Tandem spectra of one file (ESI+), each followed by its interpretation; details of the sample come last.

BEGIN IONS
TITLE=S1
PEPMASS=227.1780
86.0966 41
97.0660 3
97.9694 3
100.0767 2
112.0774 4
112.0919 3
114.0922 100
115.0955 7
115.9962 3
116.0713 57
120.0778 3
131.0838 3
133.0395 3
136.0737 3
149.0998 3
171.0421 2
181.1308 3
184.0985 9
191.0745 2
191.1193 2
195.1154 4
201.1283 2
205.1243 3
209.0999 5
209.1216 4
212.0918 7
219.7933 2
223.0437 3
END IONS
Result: Possibly a dimer of the ion at 114.0922. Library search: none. No formula scored well. Fragments with one fitting formula: 116.0713 C5H10NO2+, 86.0966 C5H12N+. Eluted at 1.9 min.

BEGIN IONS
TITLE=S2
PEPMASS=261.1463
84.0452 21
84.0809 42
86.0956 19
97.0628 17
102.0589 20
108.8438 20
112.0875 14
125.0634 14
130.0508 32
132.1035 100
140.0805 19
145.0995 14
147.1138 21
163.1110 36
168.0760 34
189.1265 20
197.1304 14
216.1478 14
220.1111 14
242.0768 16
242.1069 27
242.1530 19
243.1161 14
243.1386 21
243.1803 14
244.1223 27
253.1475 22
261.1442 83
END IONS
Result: The ion is C11H21N2O5+. This scan alone may not settle the call. Eluted at 1.9 min.

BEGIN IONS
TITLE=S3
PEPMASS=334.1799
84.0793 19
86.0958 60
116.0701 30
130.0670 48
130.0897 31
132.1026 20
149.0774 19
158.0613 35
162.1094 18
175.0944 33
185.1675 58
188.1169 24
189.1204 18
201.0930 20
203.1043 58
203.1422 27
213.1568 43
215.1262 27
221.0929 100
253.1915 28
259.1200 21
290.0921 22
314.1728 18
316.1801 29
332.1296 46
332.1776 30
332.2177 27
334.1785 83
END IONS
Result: Ion formula probably C17H24N3O4+. This scan alone may not settle the call. Eluted at 1.9 min.
Peak assignments: m/z 334.1785 C17H24N3O4+ precursor | m/z 221.0929 C11H13N2O3+ loss of C6H11NO | m/z 203.1422 C14H19O+ loss of C3H5N3O3 | m/z 188.1169 C11H14N3+ loss of C6H10O4 | m/z 158.0613 C10H8NO+ loss of C7H16N2O3 | m/z 132.1026 C6H14NO2+ | m/z 116.0701 C5H10NO2+ | m/z 86.0958 C5H12N+ | m/z 84.0793 C5H10N+

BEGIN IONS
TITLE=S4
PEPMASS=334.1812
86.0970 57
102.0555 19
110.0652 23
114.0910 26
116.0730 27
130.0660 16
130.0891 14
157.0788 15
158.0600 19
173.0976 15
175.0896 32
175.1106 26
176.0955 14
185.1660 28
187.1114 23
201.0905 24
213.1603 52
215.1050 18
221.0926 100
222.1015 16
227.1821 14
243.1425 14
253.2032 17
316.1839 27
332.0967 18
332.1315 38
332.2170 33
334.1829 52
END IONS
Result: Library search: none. No formula scored well. Fragments with one fitting formula: 102.0555 C4H8NO2+, 86.0970 C5H12N+. Eluted at 2.0 min.

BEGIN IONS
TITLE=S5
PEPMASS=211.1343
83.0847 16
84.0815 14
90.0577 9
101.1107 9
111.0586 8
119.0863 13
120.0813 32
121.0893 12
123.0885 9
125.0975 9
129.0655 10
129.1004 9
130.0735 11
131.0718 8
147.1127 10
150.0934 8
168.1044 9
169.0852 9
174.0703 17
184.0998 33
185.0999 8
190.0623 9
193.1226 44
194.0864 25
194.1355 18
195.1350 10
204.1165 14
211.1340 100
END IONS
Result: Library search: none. No formula scored well. Mass differences fit H2O to 193.1226. Fragments with one fitting formula: 125.0975 C8H13O+. Eluted at 2.0 min.

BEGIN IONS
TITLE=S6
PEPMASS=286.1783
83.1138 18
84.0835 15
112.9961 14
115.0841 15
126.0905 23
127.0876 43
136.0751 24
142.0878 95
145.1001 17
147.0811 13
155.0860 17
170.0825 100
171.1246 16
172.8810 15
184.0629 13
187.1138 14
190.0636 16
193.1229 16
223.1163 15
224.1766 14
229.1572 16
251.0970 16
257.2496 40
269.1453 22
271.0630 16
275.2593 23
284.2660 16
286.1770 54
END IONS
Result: Ion formula probably C13H24N3O4+. This scan alone may not settle the call. Eluted at 2.0 min.
Structure candidates for C13H23N3O4 [M+H]+, most likely first: CC(C)CC(N)C(=O)NCC(=O)N1CCCC1C(=O)O: 9% | Ile-Gly-Pro, CCC(C)C(N)C(=O)NCC(=O)N1CCCC1C(=O)O: 8% | Gly-Pro-Leu, CC(C)CC(NC(=O)C1CCCN1C(=O)CN)C(=O)O: 5% | Gly-Pro-Ile, CCC(C)C(NC(=O)C1CCCN1C(=O)CN)C(=O)O: 5% | not listed: 73%
Peak assignments: m/z 286.1770 C13H24N3O4+ precursor | m/z 224.1766 C12H22N3O+ loss of CH2O3 | m/z 193.1229 C12H17O2+ loss of CH7N3O2 | m/z 170.0825 C8H12NO3+ loss of C5H12N2O | m/z 155.0860 C12H11+ loss of CH13N3O4 | m/z 147.0811 C10H11O+ loss of C3H13N3O3 | m/z 145.1001 C11H13+ loss of C2H11N3O4 | m/z 142.0878 C7H12NO2+ loss of C6H12N2O2 | m/z 136.0751 C8H10NO+ loss of C5H14N2O3 | m/z 127.0876 C6H11N2O+ loss of C7H13NO3 | m/z 126.0905 C7H12NO+ loss of C6H12N2O3

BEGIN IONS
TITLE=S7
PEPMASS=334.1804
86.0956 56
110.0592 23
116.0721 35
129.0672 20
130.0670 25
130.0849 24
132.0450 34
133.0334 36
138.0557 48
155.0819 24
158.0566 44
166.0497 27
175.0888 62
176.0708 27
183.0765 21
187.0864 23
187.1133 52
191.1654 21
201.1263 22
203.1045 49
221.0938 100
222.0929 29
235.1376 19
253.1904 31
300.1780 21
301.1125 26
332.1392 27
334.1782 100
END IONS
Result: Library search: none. Candidate ion formulas, none certain: C14H28N3O4S+ (score 0.08, explains 87%). Fragments with one fitting formula: 116.0721 C5H10NO2+, 86.0956 C5H12N+. Eluted at 2.0 min.

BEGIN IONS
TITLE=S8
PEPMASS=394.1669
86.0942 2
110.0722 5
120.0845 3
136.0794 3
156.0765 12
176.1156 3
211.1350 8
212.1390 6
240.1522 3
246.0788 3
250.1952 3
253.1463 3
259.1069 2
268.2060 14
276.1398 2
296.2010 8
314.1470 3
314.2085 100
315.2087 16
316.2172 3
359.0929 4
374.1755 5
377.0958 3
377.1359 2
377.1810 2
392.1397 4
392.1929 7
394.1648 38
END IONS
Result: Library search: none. Candidate ion formulas, none certain: C20H28NO5S+ (score 0.10, explains 67%). Mass differences fit SO3 to 314.2085. Eluted at 2.0 min.

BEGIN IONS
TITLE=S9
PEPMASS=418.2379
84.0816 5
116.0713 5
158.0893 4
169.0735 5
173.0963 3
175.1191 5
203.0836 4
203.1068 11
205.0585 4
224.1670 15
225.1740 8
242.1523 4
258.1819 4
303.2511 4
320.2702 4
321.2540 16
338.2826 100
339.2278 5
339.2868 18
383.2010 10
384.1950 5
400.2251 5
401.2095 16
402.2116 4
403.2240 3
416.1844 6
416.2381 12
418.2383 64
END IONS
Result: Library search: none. Candidate ion formulas, none certain: C19H36N3O5S+ (score 0.52, explains 75%). Top candidate: [M+H]+ of C19H35N3O5S. If C19H36N3O5S+: peaks explained: 401.2095 C19H33N2O5S+, 400.2251 C19H34N3O4S+, 384.1950 C18H30N3O4S+, 383.2010 C19H31N2O4S+, 338.2826 C19H36N3O2+, 321.2540 C19H33N2O2+, 320.2702 C19H34N3O+, 203.1068 C13H15O2+, 116.0713 C5H10NO2+, 84.0816 C5H10N+. Mass differences fit NH3 to 401.2095, H2O + NH3 to 383.2010, SO3 to 338.2826. Eluted at 2.0 min.

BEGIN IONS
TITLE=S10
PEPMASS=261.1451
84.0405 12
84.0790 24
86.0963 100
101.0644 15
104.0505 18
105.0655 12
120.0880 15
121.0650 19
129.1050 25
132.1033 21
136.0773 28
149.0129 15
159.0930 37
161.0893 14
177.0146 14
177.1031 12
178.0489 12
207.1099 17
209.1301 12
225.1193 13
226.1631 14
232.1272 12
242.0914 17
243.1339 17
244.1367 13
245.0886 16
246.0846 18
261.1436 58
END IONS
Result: The ion is C11H21N2O5+. This scan alone may not settle the call. Eluted at 2.0 min.

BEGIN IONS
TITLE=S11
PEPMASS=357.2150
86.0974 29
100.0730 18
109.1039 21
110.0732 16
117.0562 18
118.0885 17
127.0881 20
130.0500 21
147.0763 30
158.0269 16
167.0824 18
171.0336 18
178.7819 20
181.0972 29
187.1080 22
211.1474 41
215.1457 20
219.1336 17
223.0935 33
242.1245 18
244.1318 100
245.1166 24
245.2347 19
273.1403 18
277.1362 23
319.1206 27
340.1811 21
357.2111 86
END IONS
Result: Ion formula probably C16H29N4O5+. This scan alone may not settle the call. Eluted at 2.0 min.
Structure candidates for C16H28N4O5 [M+H]+, most likely first: Leu-Pro-Gln, CC(C)CC(N)C(=O)N1CCCC1C(=O)NC(CCC(N)=O)C(=O)O: 14% | Ile-Pro-Gln, CCC(C)C(N)C(=O)N1CCCC1C(=O)NC(CCC(N)=O)C(=O)O: 8% | Ile-Gln-Pro, CCC(C)C(N)C(=O)NC(CCC(N)=O)C(=O)N1CCCC1C(=O)O: 6% | Leu-Gln-Pro, CC(C)CC(N)C(=O)NC(CCC(N)=O)C(=O)N1CCCC1C(=O)O: 5% | not listed: 67%
Peak assignments: m/z 357.2111 C16H29N4O5+ precursor | m/z 244.1318 C15H18NO2+ loss of CH11N3O3 | m/z 219.1336 C9H19N2O4+ loss of C7H10N2O | m/z 187.1080 C8H15N2O3+ loss of C8H14N2O2 | m/z 181.0972 C9H13N2O2+ loss of C7H16N2O3 | m/z 167.0824 C8H11N2O2+ loss of C8H18N2O3 | m/z 147.0763 C5H11N2O3+ | m/z 130.0500 C5H8NO3+ | m/z 127.0881 C6H11N2O+ | m/z 117.0562 C5H9O3+ | m/z 86.0974 C5H12N+

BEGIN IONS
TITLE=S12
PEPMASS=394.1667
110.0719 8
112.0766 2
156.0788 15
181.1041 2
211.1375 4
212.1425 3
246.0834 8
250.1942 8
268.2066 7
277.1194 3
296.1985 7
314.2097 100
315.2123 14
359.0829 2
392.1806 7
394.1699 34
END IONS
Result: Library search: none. Candidate ion formulas, none certain: C20H28NO5S+ (score 0.12, explains 74%). Mass differences fit SO3 to 314.2097. Eluted at 2.0 min.

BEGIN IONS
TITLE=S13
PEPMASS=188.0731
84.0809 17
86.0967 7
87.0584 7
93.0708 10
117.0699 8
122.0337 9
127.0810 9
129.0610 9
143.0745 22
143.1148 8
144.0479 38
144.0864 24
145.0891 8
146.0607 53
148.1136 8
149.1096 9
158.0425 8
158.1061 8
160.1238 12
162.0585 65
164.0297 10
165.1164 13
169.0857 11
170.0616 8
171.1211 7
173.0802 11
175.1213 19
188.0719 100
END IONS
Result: Ion formula probably C8H14NO2S+. This scan alone may not settle the call. Eluted at 2.0 min.

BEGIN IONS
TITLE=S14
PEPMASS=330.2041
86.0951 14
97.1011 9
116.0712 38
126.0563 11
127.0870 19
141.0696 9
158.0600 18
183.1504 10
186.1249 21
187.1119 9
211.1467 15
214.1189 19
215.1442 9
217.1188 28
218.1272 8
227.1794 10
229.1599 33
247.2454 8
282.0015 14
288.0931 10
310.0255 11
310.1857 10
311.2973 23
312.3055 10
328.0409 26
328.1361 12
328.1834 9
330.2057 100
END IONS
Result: The ion is C15H28N3O5+. This scan alone may not settle the call. Eluted at 2.0 min.

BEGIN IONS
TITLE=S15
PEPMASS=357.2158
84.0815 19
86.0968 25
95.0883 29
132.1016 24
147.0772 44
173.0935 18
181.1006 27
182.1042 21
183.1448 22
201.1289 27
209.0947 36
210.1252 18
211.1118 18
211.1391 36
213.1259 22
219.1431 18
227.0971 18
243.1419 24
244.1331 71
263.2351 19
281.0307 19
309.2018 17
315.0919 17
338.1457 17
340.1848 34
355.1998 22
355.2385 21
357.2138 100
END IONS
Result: Ion formula probably C16H29N4O5+. This scan alone may not settle the call. Eluted at 2.0 min.
Structure candidates for C16H28N4O5 [M+H]+, most likely first: Leu-Pro-Gln, CC(C)CC(N)C(=O)N1CCCC1C(=O)NC(CCC(N)=O)C(=O)O: 12% | Ile-Pro-Gln, CCC(C)C(N)C(=O)N1CCCC1C(=O)NC(CCC(N)=O)C(=O)O: 7% | Ile-Gln-Pro, CCC(C)C(N)C(=O)NC(CCC(N)=O)C(=O)N1CCCC1C(=O)O: 5% | Leu-Gln-Pro, CC(C)CC(N)C(=O)NC(CCC(N)=O)C(=O)N1CCCC1C(=O)O: 4% | not listed: 72%
Peak assignments: m/z 357.2138 C16H29N4O5+ precursor | m/z 340.1848 C16H26N3O5+ loss of NH3 | m/z 244.1331 C15H18NO2+ loss of CH11N3O3 | m/z 219.1431 C8H19N4O3+ loss of C8H10O2 | m/z 211.1391 C6H19N4O4+ loss of C10H10O | m/z 201.1289 C14H17O+ loss of C2H12N4O4 | m/z 181.1006 C14H13+ loss of C2H16N4O5 | m/z 173.0935 C7H13N2O3+ loss of C9H16N2O2 | m/z 147.0772 C5H11N2O3+ | m/z 132.1016 C6H14NO2+ | m/z 86.0968 C5H12N+ | m/z 84.0815 C5H10N+

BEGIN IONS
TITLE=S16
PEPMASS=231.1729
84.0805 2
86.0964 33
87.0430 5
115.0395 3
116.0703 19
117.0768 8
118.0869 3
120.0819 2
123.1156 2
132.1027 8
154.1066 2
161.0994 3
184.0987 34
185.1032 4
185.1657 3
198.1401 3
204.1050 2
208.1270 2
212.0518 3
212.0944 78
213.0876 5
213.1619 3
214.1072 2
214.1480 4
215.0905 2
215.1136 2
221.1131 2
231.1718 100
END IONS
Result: The ion is C11H23N2O3+. This scan alone may not settle the call. Eluted at 2.0 min.

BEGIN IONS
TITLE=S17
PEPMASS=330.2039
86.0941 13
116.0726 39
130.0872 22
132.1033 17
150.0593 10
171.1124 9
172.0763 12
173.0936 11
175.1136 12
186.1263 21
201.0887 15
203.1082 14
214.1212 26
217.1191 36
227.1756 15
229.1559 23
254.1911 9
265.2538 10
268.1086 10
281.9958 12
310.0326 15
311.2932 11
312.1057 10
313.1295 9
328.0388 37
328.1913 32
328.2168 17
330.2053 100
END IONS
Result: Ion formula probably C15H28N3O5+. This scan alone may not settle the call. Eluted at 2.0 min.

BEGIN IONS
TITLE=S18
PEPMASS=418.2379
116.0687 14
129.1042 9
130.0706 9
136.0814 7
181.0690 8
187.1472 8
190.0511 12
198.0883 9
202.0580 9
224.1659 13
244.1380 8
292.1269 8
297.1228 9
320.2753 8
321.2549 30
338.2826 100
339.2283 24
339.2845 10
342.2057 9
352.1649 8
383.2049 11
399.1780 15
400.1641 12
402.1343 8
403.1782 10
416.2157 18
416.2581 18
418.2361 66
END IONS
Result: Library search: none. No formula scored well. Mass differences fit SO3 to 338.2826. Fragments with one fitting formula: 116.0687 C5H10NO2+. Eluted at 2.0 min.

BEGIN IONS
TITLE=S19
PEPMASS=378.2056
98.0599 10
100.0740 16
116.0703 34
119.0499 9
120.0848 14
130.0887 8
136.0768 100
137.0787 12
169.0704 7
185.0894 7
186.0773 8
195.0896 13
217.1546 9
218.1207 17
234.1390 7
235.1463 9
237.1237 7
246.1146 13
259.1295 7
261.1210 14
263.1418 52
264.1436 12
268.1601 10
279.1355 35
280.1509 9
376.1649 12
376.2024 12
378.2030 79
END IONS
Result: Ion C19H28N3O5+, likely [M+H]+ of C19H27N3O5; structure open. Class: Carboxylic acids and derivatives. This scan alone may not settle the call. Eluted at 2.0 min.
Structure candidates for C19H27N3O5 [M+H]+, most likely first: Val-Tyr-Pro, CC(C)C(N)C(=O)NC(Cc1ccc(O)cc1)C(=O)N1CCCC1C(=O)O: 11% | Tyr-Val-Pro, CC(C)C(NC(=O)C(N)Cc1ccc(O)cc1)C(=O)N1CCCC1C(=O)O: 4% | not listed: 85%
Peak assignments: m/z 378.2030 C19H28N3O5+ precursor | m/z 279.1355 C14H19N2O4+ loss of C5H9NO | m/z 261.1210 C14H17N2O3+ loss of C5H11NO2 | m/z 259.1295 C11H19N2O5+ loss of C8H9N | m/z 237.1237 C12H17N2O3+ loss of C7H11NO2 | m/z 217.1546 C10H21N2O3+ loss of C9H7NO2 | m/z 186.0773 C8H12NO4+ loss of C11H16N2O | m/z 136.0768 C8H10NO+ | m/z 119.0499 C8H7O+ | m/z 116.0703 C5H10NO2+ | m/z 100.0740 C5H10NO+ | m/z 98.0599 C5H8NO+

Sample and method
Organism or sample type: Mus musculus
MS platform: maXis
Preparation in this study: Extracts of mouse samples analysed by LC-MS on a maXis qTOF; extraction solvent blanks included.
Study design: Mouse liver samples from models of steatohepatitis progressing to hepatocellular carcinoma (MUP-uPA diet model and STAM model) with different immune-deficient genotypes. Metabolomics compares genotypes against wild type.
Run details: model: MUP-uPA; genotype: Cd8a knockout
Dataset: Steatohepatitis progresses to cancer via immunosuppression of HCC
Keywords: HCC, NAFLD, NASH
